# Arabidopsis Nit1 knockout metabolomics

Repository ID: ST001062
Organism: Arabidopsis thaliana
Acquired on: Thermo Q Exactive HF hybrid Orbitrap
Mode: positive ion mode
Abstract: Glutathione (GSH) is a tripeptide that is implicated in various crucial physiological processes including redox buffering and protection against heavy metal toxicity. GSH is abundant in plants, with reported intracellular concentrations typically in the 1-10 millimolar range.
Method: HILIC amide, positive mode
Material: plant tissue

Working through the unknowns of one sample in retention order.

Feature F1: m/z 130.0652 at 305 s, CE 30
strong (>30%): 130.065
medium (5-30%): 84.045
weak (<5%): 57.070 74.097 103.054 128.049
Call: Tentative composition C9H8N+. The spectrum may be mixed.

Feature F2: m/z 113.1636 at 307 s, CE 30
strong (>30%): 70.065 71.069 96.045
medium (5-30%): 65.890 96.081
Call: No formula scored well. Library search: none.

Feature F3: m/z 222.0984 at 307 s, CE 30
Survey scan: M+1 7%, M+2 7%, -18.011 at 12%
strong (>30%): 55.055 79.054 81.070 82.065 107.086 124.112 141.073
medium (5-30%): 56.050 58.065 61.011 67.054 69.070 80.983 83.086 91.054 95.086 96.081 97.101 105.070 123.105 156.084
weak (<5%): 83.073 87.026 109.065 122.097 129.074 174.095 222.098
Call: Tentative composition C9H20NOS2+.
Structure candidates for C9H19NOS2 [M+H]+, most likely first: N-hydroxy-8-methylsulfanyloctanethioamide, CSCCCCCCCC(S)=NO (in silico): 0.12; not listed: 0.88

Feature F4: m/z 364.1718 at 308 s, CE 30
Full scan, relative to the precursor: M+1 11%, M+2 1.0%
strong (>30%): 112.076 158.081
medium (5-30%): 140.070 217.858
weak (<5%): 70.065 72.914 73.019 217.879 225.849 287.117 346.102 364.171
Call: By mass alone: 158.081 C7H12NO3+, 140.070 C7H10NO2+, 112.076 C6H10NO+. Tentative formulas, best first: C14H26N3O8+ 0.84. Top candidate: [M+H]+ of C14H25N3O8. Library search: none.

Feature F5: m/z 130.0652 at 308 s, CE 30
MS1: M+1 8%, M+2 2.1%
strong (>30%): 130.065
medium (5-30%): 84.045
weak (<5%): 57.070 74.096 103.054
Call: Precursor loses HCN to 103.054. Ion formula C9H8N+; adduct and structure open. A better scan would help confirm this.

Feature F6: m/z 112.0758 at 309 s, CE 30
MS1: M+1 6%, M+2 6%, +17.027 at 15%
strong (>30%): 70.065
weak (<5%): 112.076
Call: Precursor loses C2H2O to 70.065. Ion formula C6H10NO+; adduct and structure open. A better scan would help confirm this.

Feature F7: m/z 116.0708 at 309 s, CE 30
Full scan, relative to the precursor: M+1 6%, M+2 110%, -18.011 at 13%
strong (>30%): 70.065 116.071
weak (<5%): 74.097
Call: Precursor loses CH2O2 to 70.065. [M+H]+ of C5H9NO2; a weak lead is Proline, O=C(O)C1CCCN1 or something close to it.
Structure candidates for C5H9NO2 [M+H]+, most likely first: Proline, O=C(O)C1CCCN1: 0.45; not listed: 0.55

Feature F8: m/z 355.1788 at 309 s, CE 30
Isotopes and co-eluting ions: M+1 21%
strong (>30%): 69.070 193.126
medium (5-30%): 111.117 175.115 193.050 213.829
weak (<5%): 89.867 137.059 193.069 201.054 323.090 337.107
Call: Precursor loses C6H10O5 to 193.126, C6H12O6 to 175.115. Ion C15H31O7S+, likely [M+H]+ of C15H30O7S; structure open.
Structure candidates for C15H30O7S [M+H]+, most likely first: C[S+]([O-])CCCCCCCCOC1OC(CO)C(O)C(O)C1O (in silico): 0.18; not listed: 0.82

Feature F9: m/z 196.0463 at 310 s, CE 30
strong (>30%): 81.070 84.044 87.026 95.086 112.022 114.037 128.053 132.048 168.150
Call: Tentative composition C6H14NO2S2+. The spectrum may be mixed.

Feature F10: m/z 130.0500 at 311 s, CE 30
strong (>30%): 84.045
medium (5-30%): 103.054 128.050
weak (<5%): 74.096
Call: Precursor loses CH2O2 to 84.045. Ion formula C5H8NO3+; adduct and structure open. The spectrum may be mixed.
Structure candidates, most likely first: glutamic acid, NC(CCC(=O)O)C(=O)O as [M+H-H2O]+: 0.30; Pyroglutamic acid, O=C1CCC(C(=O)O)N1 as [M+H]+: 0.04; not listed: 0.66

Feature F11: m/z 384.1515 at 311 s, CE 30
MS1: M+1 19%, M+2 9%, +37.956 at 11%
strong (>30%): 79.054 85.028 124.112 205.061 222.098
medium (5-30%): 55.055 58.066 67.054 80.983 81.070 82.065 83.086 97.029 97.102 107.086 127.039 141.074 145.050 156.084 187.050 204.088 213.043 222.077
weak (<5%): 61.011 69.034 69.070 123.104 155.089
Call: Precursor loses C6H10O5 to 222.098. Ion C15H30NO6S2+, likely [M+H]+ of C15H29NO6S2; structure open. A better scan would help confirm this.
Structure candidates for C15H29NO6S2 [M+H]+, most likely first: CSCCCCCCCC(=NO)SC1OC(CO)C(O)C(O)C1O: 0.40; not listed: 0.60

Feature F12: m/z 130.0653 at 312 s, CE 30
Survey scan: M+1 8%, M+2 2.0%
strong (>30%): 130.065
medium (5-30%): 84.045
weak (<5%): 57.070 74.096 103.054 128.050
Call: Precursor loses HCN to 103.054. Tentative composition C9H8N+. Possibly formed in the source.

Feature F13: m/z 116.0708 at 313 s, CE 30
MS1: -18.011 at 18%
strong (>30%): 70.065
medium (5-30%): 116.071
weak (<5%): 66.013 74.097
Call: Precursor loses CH2O2 to 70.065. Ion C5H10NO2+, likely [M+H]+ of C5H9NO2; structure open.
Structure candidates for C5H9NO2 [M+H]+, most likely first: Proline, O=C(O)C1CCCN1: 0.36; Allylglycine, C=CCC(N)C(=O)O: 0.03; not listed: 0.61

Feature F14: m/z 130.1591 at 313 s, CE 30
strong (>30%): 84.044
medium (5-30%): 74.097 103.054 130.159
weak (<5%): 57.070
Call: Ion formula C8H20N+; adduct and structure open. The spectrum may be mixed.

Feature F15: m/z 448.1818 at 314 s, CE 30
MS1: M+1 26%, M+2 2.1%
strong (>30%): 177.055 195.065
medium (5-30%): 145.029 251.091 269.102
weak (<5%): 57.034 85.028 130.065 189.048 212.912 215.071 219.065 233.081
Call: [M+NH4]+ of C19H26O11; a weak lead is COc1cc(C=CC(=O)OCC(CO)OC2OC(CO)C(O)C(O)C2O)ccc1O or something close to it.

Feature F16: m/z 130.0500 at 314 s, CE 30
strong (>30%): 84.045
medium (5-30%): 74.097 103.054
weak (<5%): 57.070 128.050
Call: Precursor loses CH2O2 to 84.045. Ion formula C5H8NO3+; adduct and structure open. The spectrum may be mixed.
Structure candidates for C5H9NO4 [M+H-H2O]+, most likely first: glutamic acid, NC(CCC(=O)O)C(=O)O: 0.30; not listed: 0.70

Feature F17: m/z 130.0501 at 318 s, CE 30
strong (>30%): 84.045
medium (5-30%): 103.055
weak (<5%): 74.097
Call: Precursor loses CH2O2 to 84.045. Ion C5H8NO3+, likely [M+H]+ of C5H7NO3; structure open. The spectrum may be mixed.
Structure candidates for C5H7NO3 [M+H]+, most likely first: Pyroglutamic acid, O=C1CCC(C(=O)O)N1: 0.11; not listed: 0.89

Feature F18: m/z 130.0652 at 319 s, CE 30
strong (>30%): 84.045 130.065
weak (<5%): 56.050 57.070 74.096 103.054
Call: Ion formula C9H8N+; adduct and structure open. A better scan would help confirm this. The spectrum may be mixed.

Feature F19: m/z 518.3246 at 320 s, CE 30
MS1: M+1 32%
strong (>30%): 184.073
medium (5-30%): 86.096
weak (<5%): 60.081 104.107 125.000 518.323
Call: Ion C26H49NO7P+, likely [M+H]+ of C26H48NO7P; structure open.
